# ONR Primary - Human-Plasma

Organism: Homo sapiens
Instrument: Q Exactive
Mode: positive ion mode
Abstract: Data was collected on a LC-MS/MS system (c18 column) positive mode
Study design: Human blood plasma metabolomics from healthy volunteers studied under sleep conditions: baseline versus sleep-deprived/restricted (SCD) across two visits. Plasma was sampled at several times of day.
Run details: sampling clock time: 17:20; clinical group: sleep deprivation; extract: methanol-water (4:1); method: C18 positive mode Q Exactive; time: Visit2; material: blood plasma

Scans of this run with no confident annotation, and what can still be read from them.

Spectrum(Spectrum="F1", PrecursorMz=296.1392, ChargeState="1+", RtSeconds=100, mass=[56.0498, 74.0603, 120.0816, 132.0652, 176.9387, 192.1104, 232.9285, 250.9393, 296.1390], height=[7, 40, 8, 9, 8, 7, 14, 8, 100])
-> By mass alone: 74.0603 C3H8NO+, 56.0498 C3H6N+.

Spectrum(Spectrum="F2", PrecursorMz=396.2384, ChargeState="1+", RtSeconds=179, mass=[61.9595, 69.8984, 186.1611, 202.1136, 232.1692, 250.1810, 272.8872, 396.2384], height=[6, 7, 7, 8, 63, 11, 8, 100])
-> Neutral losses: C6H10O4 to 250.1810. Ranked ion formulas (unconfirmed): C21H34NO6+ (score 0.39, explains 43%).

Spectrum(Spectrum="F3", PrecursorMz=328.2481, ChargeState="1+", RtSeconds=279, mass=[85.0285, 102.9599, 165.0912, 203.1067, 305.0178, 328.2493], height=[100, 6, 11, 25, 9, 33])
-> Best ion formula, uncertain: C18H34NO4+.
Assigned peaks: 85.0285 = C4H5O2+; 165.0912 = C10H13O2+; 328.2493 = precursor

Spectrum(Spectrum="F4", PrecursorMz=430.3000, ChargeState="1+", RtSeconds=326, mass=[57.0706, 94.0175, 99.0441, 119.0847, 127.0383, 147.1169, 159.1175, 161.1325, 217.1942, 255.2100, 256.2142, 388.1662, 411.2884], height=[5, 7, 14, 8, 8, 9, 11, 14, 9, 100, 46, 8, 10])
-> By mass alone: 161.1325 C12H17+, 147.1169 C11H15+, 99.0441 C5H7O2+.

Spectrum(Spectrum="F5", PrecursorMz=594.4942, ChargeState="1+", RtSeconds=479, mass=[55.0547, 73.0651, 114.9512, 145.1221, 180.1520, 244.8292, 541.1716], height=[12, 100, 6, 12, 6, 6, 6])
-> Best ion formula, uncertain: C32H68NO8+.
Assigned peaks: 55.0547 = C4H7+; 73.0651 = C4H9O+; 145.1221 = C8H17O2+
Structure candidates for C32H64O8 [M+NH4]+, most likely first: 1,6,11,16,21,26,31,36-octaoxacyclotetracontane, C1CCOCCCCOCCCCOCCCCOCCCCOCCCCOCCCCOCCCCOC1, p=0.32; not listed, p=0.68

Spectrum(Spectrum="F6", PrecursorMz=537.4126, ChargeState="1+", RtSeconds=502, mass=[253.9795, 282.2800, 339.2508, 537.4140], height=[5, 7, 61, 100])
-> Best ion formula, uncertain: C30H58NaO6+.
Assigned peaks: 339.2508 = C18H36NaO4+; 537.4140 = precursor

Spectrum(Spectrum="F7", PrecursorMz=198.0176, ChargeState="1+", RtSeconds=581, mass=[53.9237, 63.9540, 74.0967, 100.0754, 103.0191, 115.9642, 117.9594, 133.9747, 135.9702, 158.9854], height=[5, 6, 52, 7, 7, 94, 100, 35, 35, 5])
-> Likely inorganic or metal-containing ion.
